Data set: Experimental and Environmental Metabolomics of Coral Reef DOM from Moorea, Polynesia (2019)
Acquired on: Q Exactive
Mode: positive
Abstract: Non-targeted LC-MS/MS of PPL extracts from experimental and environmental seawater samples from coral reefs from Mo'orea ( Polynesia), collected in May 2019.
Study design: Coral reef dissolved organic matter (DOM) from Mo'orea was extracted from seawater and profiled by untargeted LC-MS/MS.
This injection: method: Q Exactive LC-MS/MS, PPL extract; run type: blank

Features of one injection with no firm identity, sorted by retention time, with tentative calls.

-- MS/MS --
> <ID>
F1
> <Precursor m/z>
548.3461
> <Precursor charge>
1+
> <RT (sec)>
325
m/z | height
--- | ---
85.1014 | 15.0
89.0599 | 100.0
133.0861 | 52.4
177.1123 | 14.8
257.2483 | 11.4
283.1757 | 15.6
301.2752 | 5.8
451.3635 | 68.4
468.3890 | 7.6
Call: Tentatively CCCCCCCCCCCCOCCOCCOCCOCCOCCOCCOS(=O)(=O)O or a related isomer (C24H50O10S, [M+NH4]+). Class: Organic sulfuric acids and derivatives.
Assigned peaks: m/z 451.3635 C24H51O7+ | m/z 301.2752 C18H37O3+ | m/z 283.1757 C12H27O7+ | m/z 257.2483 C16H33O2+ | m/z 177.1123 C8H17O4+ | m/z 89.0599 C4H9O2+ | m/z 85.1014 C6H13+
Structure candidates for C24H50O10S [M+NH4]+, most likely first: CCCCCCCCCCCCOCCOCCOCCOCCOCCOCCOS(=O)(=O)O: 0.70 | not listed: 0.30

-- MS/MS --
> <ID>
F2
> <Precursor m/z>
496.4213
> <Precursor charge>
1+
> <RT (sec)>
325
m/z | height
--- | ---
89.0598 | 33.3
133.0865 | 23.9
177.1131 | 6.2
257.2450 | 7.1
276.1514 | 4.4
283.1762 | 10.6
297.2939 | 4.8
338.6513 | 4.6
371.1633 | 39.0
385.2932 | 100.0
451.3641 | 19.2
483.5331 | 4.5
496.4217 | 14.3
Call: Composition C26H58NO7+; not identified further. A better scan would help confirm this. Much of the strong signal is not assigned to this ion.

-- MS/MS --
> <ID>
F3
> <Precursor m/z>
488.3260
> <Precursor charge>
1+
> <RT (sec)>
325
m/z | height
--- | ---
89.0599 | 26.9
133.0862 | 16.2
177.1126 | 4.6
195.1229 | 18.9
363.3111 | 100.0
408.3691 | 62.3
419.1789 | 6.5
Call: Tentatively CCCCCCCCCCCCCCOCCOCCOCCOCCOS(=O)(=O)O or a related isomer (C22H46O8S, [M+NH4]+). Class: Organic sulfuric acids and derivatives. A better scan would help confirm this.
Assigned peaks: m/z 363.3111 C20H43O5+ | m/z 195.1229 C8H19O5+ | m/z 177.1126 C8H17O4+ | m/z 89.0599 C4H9O2+
Structure candidates for C22H46O8S [M+NH4]+, most likely first: CCCCCCCCCCCCCCOCCOCCOCCOCCOS(=O)(=O)O: 0.67 | not listed: 0.33
